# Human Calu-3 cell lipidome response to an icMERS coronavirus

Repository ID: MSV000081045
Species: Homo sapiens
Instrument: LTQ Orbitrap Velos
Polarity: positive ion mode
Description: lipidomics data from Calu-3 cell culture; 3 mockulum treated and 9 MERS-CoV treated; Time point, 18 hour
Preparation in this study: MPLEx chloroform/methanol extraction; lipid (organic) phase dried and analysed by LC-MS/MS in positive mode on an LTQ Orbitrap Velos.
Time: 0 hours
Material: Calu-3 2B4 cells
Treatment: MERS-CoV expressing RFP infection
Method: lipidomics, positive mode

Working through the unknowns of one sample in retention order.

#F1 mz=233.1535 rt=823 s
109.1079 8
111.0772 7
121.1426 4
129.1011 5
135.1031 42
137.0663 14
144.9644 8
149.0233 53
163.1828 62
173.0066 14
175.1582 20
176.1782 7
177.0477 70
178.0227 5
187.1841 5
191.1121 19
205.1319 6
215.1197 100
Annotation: The ion is C15H21O2+. A better scan would help confirm this. Some main peaks are unassigned, so the spectrum may be mixed.

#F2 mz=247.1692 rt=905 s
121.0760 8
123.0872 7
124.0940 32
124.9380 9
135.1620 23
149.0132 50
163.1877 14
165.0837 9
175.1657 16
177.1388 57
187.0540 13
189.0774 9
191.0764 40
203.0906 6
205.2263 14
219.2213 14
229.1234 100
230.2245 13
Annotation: The ion is C16H23O2+. A better scan would help confirm this. Some main peaks are unassigned, so the spectrum may be mixed.

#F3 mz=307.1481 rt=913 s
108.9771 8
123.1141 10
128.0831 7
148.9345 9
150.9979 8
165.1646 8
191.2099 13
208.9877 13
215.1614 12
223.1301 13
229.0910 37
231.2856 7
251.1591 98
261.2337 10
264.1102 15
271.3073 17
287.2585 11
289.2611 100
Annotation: Best ion formula, uncertain: C24H19+. A better scan would help confirm this. Some main peaks are unassigned, so the spectrum may be mixed.

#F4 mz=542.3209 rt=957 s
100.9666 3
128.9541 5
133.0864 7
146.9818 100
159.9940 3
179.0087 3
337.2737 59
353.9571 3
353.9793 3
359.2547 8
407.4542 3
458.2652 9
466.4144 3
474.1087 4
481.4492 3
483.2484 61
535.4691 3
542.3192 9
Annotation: C26H50NNaO7P+; most likely C26H50NO7P as [M+Na]+. No structure assigned. Class: Glycerophospholipids.
Peak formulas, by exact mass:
  146.9818 C2H5NaO4P+
  337.2737 C21H37O3+
  359.2547 C21H36NaO3+ (C5H14NO4P lost)
  483.2484 C23H41NaO7P+ (C3H9N lost)
  542.3192 C26H50NNaO7P+ (precursor)

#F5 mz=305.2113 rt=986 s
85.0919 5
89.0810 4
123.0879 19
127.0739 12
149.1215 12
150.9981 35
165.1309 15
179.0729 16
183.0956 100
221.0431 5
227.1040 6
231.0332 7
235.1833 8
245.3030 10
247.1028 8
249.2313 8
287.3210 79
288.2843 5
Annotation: The ion is C19H29O3+. A better scan would help confirm this. Some main peaks are unassigned, so the spectrum may be mixed.

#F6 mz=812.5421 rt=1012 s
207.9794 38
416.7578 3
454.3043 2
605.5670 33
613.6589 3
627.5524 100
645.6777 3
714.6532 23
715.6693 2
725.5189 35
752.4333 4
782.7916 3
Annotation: A weak lead: PS 38:4, C44H78NO10P, [M+H]+. A better scan would help confirm this.
Peak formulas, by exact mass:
  605.5670 C43H73O+

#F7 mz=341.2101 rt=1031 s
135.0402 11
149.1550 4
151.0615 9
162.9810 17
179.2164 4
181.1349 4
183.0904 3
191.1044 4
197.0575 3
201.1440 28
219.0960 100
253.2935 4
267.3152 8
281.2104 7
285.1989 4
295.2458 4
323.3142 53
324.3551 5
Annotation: The ion is C22H29O3+. A better scan would help confirm this. Some main peaks are unassigned, so the spectrum may be mixed.

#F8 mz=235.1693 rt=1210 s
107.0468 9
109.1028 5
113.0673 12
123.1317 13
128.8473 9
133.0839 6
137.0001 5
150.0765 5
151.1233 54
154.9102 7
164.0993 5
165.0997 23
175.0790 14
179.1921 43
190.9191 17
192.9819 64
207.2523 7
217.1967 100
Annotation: Best ion formula, uncertain: C15H23O2+. A better scan would help confirm this. Some main peaks are unassigned, so the spectrum may be mixed.

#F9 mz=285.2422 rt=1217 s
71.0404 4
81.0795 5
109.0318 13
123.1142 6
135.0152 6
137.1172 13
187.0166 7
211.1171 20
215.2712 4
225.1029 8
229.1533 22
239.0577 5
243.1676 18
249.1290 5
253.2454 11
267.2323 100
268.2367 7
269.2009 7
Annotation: C17H33O3+; most likely C17H32O3 as [M+H]+. No structure assigned.
Chance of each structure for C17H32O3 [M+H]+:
  4-oxoheptadecanoic acid, CCCCCCCCCCCCCC(=O)CCC(=O)O: 0.05
  Muricatacin, CCCCCCCCCCCCC(O)C1CCC(=O)O1: 0.04
  9-Keto heptadecylic acid, CCCCCCCCC(=O)CCCCCCCC(=O)O: 0.03
  something else: 0.88
Peak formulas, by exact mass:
  267.2323 C17H31O2+ (H2O lost)

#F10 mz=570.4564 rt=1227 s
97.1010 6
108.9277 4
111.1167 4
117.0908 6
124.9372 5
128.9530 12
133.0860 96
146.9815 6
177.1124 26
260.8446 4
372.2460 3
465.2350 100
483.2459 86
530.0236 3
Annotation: Best ion formula, uncertain: C29H64NO9+. This spectrum alone may not be enough to confirm it. Some main peaks are unassigned, so the spectrum may be mixed.

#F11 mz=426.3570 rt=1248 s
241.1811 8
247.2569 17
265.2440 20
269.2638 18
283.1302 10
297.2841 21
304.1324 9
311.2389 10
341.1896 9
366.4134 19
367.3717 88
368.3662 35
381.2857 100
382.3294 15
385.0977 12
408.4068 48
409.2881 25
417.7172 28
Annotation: Best ion formula, uncertain: C25H48NO4+.

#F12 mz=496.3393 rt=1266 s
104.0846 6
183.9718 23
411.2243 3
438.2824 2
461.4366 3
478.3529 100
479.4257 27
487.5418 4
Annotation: The ion is C24H51NO7P+. Some main peaks are unassigned, so the spectrum may be mixed.

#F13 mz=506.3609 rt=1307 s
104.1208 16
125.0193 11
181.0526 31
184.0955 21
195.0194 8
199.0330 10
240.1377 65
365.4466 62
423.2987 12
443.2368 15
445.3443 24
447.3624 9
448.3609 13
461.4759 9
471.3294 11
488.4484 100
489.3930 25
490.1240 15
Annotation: Best ion formula, uncertain: C26H53NO6P+. A better scan would help confirm this.

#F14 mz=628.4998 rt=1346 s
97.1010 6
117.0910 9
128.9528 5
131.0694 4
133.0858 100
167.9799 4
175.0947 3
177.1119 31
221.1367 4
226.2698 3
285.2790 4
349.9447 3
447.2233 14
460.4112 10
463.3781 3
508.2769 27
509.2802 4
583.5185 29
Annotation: C32H70NO10+; most likely C32H66O10 as [M+NH4]+. No structure assigned. Class: Organooxygen compounds. A better scan would help confirm this.
Chance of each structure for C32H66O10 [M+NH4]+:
  CCCCCCCCCCCCCCOCCOCCOCCOCCOCCOCCOCCOCCOCCO: 0.37
  something else: 0.63
Peak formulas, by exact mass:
  97.1010 C7H13+
  117.0910 C6H13O2+
  133.0858 C6H13O3+
  177.1119 C8H17O4+
  285.2790 C18H37O2+

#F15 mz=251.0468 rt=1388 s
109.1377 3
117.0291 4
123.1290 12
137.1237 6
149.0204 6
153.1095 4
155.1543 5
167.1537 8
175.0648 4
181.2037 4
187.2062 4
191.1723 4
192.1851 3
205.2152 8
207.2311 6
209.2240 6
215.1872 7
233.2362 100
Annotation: Unknown.

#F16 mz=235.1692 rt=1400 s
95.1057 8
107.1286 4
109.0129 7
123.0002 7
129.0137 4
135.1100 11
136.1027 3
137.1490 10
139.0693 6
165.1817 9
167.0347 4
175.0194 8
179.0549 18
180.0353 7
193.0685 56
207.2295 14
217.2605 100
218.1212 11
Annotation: The ion is C15H23O2+. A better scan would help confirm this. Some main peaks are unassigned, so the spectrum may be mixed.

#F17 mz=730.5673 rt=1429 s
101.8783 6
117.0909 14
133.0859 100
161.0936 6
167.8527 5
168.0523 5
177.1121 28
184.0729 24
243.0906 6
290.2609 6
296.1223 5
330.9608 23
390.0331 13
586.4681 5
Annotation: [M+NH4]+ of C37H76O12; a weak lead is CCCCCCCCCCCCCCCOCCOCCOCCOCCOCCOCCOCCOCCOCCOCCOCCO or something close to it.
Chance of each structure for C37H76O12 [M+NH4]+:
  CCCCCCCCCCCCCCCOCCOCCOCCOCCOCCOCCOCCOCCOCCOCCOCCO: 0.65
  something else: 0.35
Peak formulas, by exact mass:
  117.0909 C6H13O2+
  133.0859 C6H13O3+
  177.1121 C8H17O4+
  184.0729 C9H12O4+•

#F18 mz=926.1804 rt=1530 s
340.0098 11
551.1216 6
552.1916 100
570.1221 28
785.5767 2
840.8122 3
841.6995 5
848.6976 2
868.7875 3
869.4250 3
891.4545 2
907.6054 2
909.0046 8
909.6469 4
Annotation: Best ion formula, uncertain: C28H47N7O20P3S+.

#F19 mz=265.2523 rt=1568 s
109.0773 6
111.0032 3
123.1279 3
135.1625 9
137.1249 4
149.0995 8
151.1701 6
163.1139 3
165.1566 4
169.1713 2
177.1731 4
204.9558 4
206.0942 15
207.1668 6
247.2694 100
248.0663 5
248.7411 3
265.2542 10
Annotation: Best ion formula, uncertain: C18H33O+. This ion alone may not settle the call. Some main peaks are unassigned, so the spectrum may be mixed.

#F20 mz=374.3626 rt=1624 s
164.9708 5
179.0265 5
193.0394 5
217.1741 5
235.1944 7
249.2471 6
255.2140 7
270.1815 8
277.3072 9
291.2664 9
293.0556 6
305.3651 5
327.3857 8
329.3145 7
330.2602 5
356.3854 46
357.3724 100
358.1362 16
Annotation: The ion is C22H48NO3+. A better scan would help confirm this.

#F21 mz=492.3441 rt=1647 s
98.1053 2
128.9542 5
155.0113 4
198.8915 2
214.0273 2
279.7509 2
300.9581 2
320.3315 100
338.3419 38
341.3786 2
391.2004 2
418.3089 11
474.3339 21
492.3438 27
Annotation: Likely the lipid LPE O-20:2 (C25H50NO6P, [M+H]+).
Peak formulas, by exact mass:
  320.3315 C22H42N+ (C3H9O6P lost)
  338.3419 C22H44NO+ (C3H7O5P lost)
  418.3089 C22H45NO4P+ (C3H6O2 lost)
  474.3339 C25H49NO5P+ (H2O lost)
  492.3438 C25H51NO6P+ (precursor)

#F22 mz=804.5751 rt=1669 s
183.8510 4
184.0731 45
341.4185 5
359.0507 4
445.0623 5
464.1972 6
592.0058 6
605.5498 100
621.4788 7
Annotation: C43H83NO10P+; most likely C43H82NO10P as [M+H]+. No structure assigned. Class: Glycerophospholipids.
Chance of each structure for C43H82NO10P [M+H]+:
  PT(18:0/18:1(9Z)), CCCCCCCCC=CCCCCCCCC(=O)OC(COC(=O)CCCCCCCCCCCCCCCCC)COP(=O)(O)OC(C)C(N)C(=O)O: 0.25
  CCCCCCCCC=CCCCCCCCC(=O)OC(COC(=O)CCCCCCCCCCCCCCCCC)COP(=O)(O)OCC(NC)C(=O)O: 0.05
  something else: 0.70
Peak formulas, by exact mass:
  184.0731 C5H15NO4P+
  605.5498 C39H73O4+ (C4H10NO6P lost)

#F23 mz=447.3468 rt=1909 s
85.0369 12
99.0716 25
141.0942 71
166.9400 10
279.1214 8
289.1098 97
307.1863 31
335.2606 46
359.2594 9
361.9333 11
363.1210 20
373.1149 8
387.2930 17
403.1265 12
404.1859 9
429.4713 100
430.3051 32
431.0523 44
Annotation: Best ion formula, uncertain: C28H47O4+. Some main peaks are unassigned, so the spectrum may be mixed.

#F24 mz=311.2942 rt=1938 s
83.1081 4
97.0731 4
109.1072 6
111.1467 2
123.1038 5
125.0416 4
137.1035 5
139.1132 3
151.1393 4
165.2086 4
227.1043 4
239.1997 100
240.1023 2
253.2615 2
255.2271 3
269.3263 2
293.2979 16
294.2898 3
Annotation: C20H39O2+; most likely C20H38O2 as [M+H]+. No structure assigned.
Peak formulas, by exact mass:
  239.1997 C15H27O2+ (C5H12 lost)

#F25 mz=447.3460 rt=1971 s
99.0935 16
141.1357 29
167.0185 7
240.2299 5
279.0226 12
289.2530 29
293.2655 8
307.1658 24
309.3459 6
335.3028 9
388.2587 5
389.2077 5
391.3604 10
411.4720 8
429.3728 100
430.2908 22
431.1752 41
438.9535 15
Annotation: Best ion formula, uncertain: C28H47O4+. Some main peaks are unassigned, so the spectrum may be mixed.
